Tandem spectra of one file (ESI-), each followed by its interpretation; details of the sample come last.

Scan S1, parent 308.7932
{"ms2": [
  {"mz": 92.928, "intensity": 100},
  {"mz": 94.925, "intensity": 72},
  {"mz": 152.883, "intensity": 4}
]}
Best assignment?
Reads as inorganic or metal-containing ion. Estimated probability 0.80. Retention 15.5 min. CE 77.

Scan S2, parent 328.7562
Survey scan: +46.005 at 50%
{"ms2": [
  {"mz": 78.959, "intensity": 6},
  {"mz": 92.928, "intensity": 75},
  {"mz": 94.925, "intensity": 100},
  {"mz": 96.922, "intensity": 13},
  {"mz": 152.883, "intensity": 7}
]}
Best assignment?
Reads as inorganic or metal-containing ion. Estimated probability 0.80. Retention 15.5 min. CE 77.

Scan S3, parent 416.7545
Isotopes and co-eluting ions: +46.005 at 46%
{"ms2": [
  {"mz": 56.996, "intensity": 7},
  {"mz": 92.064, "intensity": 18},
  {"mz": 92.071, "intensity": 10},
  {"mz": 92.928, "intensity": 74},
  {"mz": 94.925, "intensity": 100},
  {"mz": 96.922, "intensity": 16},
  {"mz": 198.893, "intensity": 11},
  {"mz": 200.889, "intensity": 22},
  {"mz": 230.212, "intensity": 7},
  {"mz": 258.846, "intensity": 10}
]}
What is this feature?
Reads as inorganic or metal-containing ion. Estimated probability 0.65. Retention 15.5 min. CE 77.

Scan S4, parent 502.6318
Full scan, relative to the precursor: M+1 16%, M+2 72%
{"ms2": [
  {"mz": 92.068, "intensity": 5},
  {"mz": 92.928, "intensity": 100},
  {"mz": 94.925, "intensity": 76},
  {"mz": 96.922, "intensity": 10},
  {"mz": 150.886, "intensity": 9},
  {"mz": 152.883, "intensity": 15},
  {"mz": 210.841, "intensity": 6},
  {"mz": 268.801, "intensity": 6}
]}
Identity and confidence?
Reads as inorganic or metal-containing ion. Estimated probability 0.80. Retention 15.5 min. CE 77.

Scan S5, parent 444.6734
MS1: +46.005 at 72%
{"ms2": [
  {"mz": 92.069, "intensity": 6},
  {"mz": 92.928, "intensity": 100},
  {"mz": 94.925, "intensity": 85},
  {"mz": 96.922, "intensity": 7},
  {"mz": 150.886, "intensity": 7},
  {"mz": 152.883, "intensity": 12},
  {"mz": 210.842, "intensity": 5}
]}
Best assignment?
Reads as inorganic or metal-containing ion. Estimated probability 0.80. Retention 15.5 min. CE 77.

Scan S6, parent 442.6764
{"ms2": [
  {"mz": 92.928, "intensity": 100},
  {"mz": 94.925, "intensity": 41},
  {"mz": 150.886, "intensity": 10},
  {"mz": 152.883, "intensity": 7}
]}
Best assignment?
Reads as inorganic or metal-containing ion. Estimated probability 0.80. Retention 15.5 min. CE 77.

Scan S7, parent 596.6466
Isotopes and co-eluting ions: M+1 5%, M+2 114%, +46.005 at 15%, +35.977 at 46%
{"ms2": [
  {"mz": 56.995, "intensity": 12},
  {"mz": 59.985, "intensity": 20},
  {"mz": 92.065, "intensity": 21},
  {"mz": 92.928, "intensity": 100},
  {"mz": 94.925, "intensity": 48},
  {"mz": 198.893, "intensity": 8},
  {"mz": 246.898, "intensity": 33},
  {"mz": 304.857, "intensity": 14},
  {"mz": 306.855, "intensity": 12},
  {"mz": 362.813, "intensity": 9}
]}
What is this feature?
Reads as inorganic or metal-containing ion. Estimated probability 0.80. Retention 15.5 min. CE 77.

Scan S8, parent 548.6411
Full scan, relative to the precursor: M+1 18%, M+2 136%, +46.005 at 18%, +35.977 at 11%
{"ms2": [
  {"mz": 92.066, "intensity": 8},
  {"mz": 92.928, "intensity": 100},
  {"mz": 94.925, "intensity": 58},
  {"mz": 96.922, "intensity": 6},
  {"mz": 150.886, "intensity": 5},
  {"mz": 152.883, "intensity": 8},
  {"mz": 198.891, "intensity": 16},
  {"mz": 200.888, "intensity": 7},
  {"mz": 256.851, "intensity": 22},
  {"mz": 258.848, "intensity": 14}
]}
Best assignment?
Reads as inorganic or metal-containing ion. Estimated probability 0.65. Retention 15.5 min. CE 77.

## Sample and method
Acquired on: Thermo Q Exactive Orbitrap
Preparation in this study: Cells quenched with liquid nitrogen, extracted with ice-cold methanol by freeze/thaw cycles, dried and resuspended. ZIC-pHILIC HILIC on Dionex 3000 with Q Exactive Orbitrap, positive/negative polarity switching, full scan.
Sample: method: MS/MS negative mode; run type: pooled QC; chromatography: HILIC; SeQuant ZIC-pHILIC (150 x 4.2 mm, 5 um); material: Cultured cells
Project: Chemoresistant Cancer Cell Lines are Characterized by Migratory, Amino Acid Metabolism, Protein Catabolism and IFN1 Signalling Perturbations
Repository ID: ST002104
